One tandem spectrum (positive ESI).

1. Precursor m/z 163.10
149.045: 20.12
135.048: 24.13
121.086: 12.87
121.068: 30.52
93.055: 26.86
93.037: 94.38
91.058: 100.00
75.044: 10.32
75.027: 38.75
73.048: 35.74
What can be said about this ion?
Unknown. RT = 7 s

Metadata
Organism or sample type: Epicoccum nigrum
Mass spectrometer: Q Exactive Plus
Preparation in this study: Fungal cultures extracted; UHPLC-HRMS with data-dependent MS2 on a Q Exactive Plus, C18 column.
Method: UHPLC-HRMS ddMS2 C18 Q Exactive Plus
Study: environmental fungi dataset 01
